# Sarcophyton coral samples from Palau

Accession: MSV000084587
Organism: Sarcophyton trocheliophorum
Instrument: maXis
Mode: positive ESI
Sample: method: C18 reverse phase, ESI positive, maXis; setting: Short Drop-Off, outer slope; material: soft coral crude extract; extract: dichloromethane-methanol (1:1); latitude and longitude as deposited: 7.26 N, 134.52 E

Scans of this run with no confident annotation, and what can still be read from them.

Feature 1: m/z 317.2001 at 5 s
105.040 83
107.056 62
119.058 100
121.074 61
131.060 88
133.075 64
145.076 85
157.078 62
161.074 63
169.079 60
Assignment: Small ions: 145.076 C9H9N2+. No confident formula. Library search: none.

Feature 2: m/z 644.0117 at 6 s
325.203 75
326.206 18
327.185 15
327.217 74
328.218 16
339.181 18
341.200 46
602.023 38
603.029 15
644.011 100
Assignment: Reads as inorganic or metal-containing ion. A better scan would help confirm this.

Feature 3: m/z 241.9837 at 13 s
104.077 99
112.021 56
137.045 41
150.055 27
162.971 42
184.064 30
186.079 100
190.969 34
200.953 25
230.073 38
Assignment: Reads as inorganic or metal-containing ion. A better scan would help confirm this.

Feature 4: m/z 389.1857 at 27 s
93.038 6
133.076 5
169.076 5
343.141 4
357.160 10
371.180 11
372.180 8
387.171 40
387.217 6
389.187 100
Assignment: Small ions: 133.076 C8H9N2+. No confident formula. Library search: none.

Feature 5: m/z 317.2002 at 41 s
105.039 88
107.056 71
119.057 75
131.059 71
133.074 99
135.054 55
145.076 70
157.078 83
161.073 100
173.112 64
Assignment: Small ions: 145.076 C9H9N2+. No confident formula. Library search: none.

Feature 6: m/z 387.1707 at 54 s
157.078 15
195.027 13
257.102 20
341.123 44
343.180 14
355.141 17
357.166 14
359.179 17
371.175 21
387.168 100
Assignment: Neutral losses: CO2 to 343.180. No confident formula. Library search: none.

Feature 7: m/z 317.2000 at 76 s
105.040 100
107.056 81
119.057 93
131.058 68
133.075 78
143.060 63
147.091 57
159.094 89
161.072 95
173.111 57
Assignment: Small ions: 143.060 C9H7N2+. No confident formula. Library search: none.

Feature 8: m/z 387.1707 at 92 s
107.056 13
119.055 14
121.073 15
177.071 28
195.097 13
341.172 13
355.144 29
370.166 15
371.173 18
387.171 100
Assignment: Neutral losses: CH4O to 355.144. No confident formula. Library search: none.

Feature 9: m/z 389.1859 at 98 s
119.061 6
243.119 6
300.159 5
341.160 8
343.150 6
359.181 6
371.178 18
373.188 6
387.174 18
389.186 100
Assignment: Ion formula probably C24H25N2O3+. A better scan would help confirm this.

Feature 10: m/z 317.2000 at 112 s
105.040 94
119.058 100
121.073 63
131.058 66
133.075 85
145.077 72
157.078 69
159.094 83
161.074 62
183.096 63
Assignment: Small ions: 145.077 C9H9N2+. No confident formula. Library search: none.

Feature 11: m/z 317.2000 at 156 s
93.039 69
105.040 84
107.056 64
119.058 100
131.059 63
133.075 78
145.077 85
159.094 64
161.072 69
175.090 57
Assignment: No confident formula. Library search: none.

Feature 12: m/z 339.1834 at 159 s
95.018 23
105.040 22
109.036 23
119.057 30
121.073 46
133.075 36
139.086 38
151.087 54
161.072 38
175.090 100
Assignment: Small ions: 139.086 C7H11N2O+. No confident formula. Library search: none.

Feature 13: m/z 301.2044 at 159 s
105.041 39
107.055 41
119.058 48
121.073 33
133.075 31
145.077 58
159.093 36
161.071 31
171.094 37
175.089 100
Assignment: Small ions: 145.077 C9H9N2+. No confident formula. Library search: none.

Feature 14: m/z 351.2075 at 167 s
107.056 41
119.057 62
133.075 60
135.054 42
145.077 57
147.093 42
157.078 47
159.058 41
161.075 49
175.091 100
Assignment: No confident formula. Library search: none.

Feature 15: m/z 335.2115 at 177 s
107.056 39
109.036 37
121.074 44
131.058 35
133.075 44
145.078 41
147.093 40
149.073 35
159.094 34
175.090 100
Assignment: No confident formula. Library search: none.
